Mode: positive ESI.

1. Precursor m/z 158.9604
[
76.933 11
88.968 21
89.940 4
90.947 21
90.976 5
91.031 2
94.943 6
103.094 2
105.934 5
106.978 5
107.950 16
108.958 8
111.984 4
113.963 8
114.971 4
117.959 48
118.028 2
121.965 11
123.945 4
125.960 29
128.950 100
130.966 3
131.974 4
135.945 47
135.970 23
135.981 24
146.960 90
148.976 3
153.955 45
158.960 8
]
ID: Likely inorganic or metal-containing ion. Estimated probability 0.80. Retention 9.4 min.

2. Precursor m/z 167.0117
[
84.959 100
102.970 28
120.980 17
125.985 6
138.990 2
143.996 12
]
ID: Likely inorganic or metal-containing ion. Estimated probability 0.80. Retention 8.7 min.

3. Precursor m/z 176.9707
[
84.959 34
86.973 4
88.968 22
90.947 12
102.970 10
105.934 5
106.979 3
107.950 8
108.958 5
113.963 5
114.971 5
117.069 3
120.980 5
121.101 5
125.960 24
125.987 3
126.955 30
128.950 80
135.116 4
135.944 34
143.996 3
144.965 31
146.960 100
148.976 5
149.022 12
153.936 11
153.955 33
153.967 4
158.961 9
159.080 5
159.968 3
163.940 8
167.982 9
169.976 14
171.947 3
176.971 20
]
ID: Likely inorganic or metal-containing ion. Estimated probability 0.80. Retention 8.6 min.

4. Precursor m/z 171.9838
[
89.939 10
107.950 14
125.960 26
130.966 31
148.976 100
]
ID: Likely inorganic or metal-containing ion. Estimated probability 0.80. Retention 8.5 min.

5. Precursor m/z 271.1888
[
79.054 3 C6H7+ loss of C9H20O4
81.070 11 C6H9+ loss of C9H18O4
83.049 3 C5H7O+ loss of C10H20O3
83.085 10 C6H11+ loss of C9H16O4
91.054 5 C7H7+ loss of C8H20O4
93.069 15 C7H9+ loss of C8H18O4
95.085 17 C7H11+ loss of C8H16O4
97.064 7 C6H9O+ loss of C9H18O3
97.101 10 C7H13+ loss of C8H14O4
99.080 3 C6H11O+ loss of C9H16O3
107.085 10 C8H11+ loss of C7H16O4
109.064 3 C7H9O+ loss of C8H18O3
109.100 12 C8H13+ loss of C7H14O4
111.117 3 C8H15+ loss of C7H12O4
119.085 16 C9H11+ loss of C6H16O4
121.100 18 C9H13+ loss of C6H14O4
123.079 7 C8H11O+ loss of C7H16O3
123.116 8 C9H15+ loss of C6H12O4
133.100 23 C10H13+ loss of C5H14O4
135.080 3 C9H11O+ loss of C6H16O3
135.116 5 C10H15+ loss of C5H12O4
137.095 9 C9H13O+ loss of C6H14O3
147.116 6 C11H15+ loss of C4H12O4
148.085 4
149.132 3 C11H17+ loss of C4H10O4
151.111 9 C10H15O+ loss of C5H12O3
161.132 3 C12H17+ loss of C3H10O4
165.163 7 C12H21+ loss of C3H6O4
187.224 4
189.163 34 C14H21+ loss of CH6O4
199.147 12 C15H19+ loss of H8O4
207.174 19 C14H23O+ loss of CH2O2 + H2O
217.158 8
235.168 36 C15H23O2+ loss of 2 H2O
253.178 6 C15H25O3+ loss of H2O
271.189 100 C15H27O4+ precursor
]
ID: Likely formula C15H26O4 ([M+H]+, ion C15H27O4+). Likely class: Fatty Acyls. Estimated probability 0.85. Retention 9.1 min.

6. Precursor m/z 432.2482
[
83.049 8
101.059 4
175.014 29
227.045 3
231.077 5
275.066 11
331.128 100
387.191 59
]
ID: Precursor loses C2H7N to 387.191. Formula candidates: C21H39NO6P+ 0.58. Assuming C21H39NO6P+: main product ions: 387.191 C19H32O6P+, 331.128 C15H24O6P+, 275.066 C11H16O6P+, 231.077 C10H16O4P+, 175.014 C6H8O4P+, 83.049 C5H7O+. Retention 9.4 min.

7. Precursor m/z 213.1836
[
79.054 4 C6H7+ loss of C7H18O2
80.931 4
81.070 36 C6H9+ loss of C7H16O2
83.085 12 C6H11+ loss of C7H14O2
84.959 4
85.064 4 C5H9O+ loss of C8H16O
88.075 7
93.069 12 C7H9+ loss of C6H16O2
95.085 65 C7H11+ loss of C6H14O2
97.064 2
97.101 10 C7H13+ loss of C6H12O2
99.080 7 C6H11O+ loss of C7H14O
107.085 16 C8H11+ loss of C5H14O2
109.100 14 C8H13+ loss of C5H12O2
113.095 5 C7H13O+ loss of C6H12O
121.100 24
121.957 19
123.116 3
125.095 2
127.968 7
130.957 25
135.116 20 C10H15+ loss of C3H10O2
137.131 7 C10H17+ loss of C3H8O2
139.111 2
139.967 6
143.996 2
148.943 3
148.968 87
149.131 4 C11H17+ loss of C2H8O2
166.976 10
171.959 3
171.984 17
172.169 3
177.163 18 C13H21+ loss of 2 H2O
189.968 2
213.184 100 C13H25O2+ precursor
]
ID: Likely formula C13H24O2 ([M+H]+, ion C13H25O2+). Estimated probability 0.83. Retention 9.3 min.

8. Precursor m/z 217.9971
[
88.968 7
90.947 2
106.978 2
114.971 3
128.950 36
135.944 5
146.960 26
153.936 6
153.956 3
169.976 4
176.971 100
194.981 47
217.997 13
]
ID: Likely inorganic or metal-containing ion. Estimated probability 0.80. Retention 8.7 min.

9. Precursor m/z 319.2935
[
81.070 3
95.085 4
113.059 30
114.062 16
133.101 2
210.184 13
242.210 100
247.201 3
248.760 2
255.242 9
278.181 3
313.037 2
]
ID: Formula candidates: C17H39N2O3+ 0.38. Retention 9.0 min.

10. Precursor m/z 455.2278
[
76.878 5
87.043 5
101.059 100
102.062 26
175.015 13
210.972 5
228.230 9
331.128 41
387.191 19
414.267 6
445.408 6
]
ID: Formula candidates: C27H32N2NaO3+ 0.14; C23H36ClN2O5+ 0.10. Retention 9.3 min.

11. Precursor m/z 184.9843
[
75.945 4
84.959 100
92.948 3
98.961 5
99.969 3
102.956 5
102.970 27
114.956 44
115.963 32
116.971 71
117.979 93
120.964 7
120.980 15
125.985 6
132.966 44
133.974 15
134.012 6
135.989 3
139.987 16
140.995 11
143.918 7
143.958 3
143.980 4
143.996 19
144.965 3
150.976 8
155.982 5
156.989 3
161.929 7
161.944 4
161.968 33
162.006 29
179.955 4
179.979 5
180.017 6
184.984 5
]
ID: Likely inorganic or metal-containing ion. Estimated probability 0.80. Retention 8.5 min.

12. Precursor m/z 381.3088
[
79.054 6 C6H7+
81.070 20 C6H9+
91.054 5 C7H7+
93.069 12 C7H9+
95.085 17 C7H11+
105.069 8 C8H9+
107.085 13 C8H11+
109.101 10 C8H13+
117.069 5 C9H9+
119.085 11 C9H11+
121.100 21 C9H13+
131.085 12 C10H11+
133.100 8 C10H13+
135.116 21 C10H15+
143.085 5 C11H11+
145.100 14 C11H13+
147.116 7 C11H15+
149.132 10 C11H17+
159.116 20 C12H15+
161.132 5 C12H17+
171.116 6 C13H15+
173.131 8 C13H17+
185.131 8 C14H17+ loss of C8H24N2O3
187.147 5 C14H19+ loss of C8H22N2O3
263.199 6 C17H27O2+ loss of C5H14N2O
301.251 11 C21H33O+ loss of CH8N2O2
303.266 6 C21H35O+ loss of CH6N2O2
311.235 21
318.277 12 C21H36NO+ loss of CH5NO2
319.261 5 C21H35O2+ loss of CH6N2O
328.262 30 C22H34NO+ loss of 2 H2O + NH3
329.245 100
346.272 49 C22H36NO2+ loss of H2O + NH3
347.255 16
364.283 17 C22H38NO3+ loss of NH3
381.308 36 C22H41N2O3+ precursor
]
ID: Tentative composition C22H41N2O3+. The call may need more than this one scan. Estimated probability 0.66. Retention 9.0 min.

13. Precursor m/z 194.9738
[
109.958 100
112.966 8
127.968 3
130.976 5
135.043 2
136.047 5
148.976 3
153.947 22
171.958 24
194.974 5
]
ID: Likely inorganic or metal-containing ion. Estimated probability 0.80. Retention 8.3 min.

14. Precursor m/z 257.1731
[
79.054 3 C6H7+ loss of C8H18O4
81.070 11 C6H9+ loss of C8H16O4
83.049 5 C5H7O+ loss of C9H18O3
83.085 5 C6H11+ loss of C8H14O4
85.065 5 C5H9O+ loss of C9H16O3
91.054 6 C7H7+ loss of C7H18O4
93.069 10 C7H9+ loss of C7H16O4
95.085 21 C7H11+ loss of C7H14O4
97.101 9 C7H13+ loss of C7H12O4
99.080 2 C6H11O+ loss of C8H14O3
105.069 8 C8H9+ loss of C6H16O4
107.085 9 C8H11+ loss of C6H14O4
109.100 14 C8H13+ loss of C6H12O4
111.080 3 C7H11O+ loss of C7H14O3
117.069 3 C9H9+ loss of C5H16O4
119.085 23 C9H11+ loss of C5H14O4
121.064 2 C8H9O+ loss of C6H16O3
121.100 10 C9H13+ loss of C5H12O4
123.080 9 C8H11O+ loss of C6H14O3
131.085 3 C10H11+ loss of C4H14O4
133.100 11 C10H13+ loss of C4H12O4
135.116 7 C10H15+ loss of C4H10O4
137.095 20 C9H13O+ loss of C5H12O3
143.085 3 C11H11+ loss of C3H14O4
147.117 5 C11H15+ loss of C3H10O4
149.131 3 C11H17+ loss of C3H8O4
151.148 8 C11H19+ loss of C3H6O4
161.132 3 C12H17+ loss of C2H8O4
175.147 57 C13H19+ loss of CH6O4
185.131 11 C14H17+ loss of H8O4
193.158 29 C13H21O+ loss of CH2O2 + H2O
203.142 19 C14H19O+ loss of 3 H2O
221.152 26 C14H21O2+ loss of 2 H2O
223.889 3
239.162 6 C14H23O3+ loss of H2O
257.173 100 C14H25O4+ precursor
]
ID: Tentatively the lipid FA 14:2;O2 (C14H24O4, [M+H]+). Estimated probability 0.66. Retention 8.4 min.

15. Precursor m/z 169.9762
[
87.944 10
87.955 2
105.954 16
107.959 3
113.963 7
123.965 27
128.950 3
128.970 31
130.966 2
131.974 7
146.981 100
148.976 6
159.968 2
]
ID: Likely inorganic or metal-containing ion. Estimated probability 0.80. Retention 8.5 min.

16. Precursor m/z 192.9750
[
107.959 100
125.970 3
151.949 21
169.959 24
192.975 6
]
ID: Probably not a sample metabolite as such: calcium adduct ion, CaC3H4N3O3Na+. Estimated probability 0.76. Retention 8.3 min.

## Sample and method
Acquired on: Q Exactive
Study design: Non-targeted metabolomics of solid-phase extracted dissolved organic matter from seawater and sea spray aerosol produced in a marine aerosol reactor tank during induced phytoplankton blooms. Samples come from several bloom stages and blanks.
Run type: blank
Data set: IIN - MART2018 Sea Spray Aerosol
MassIVE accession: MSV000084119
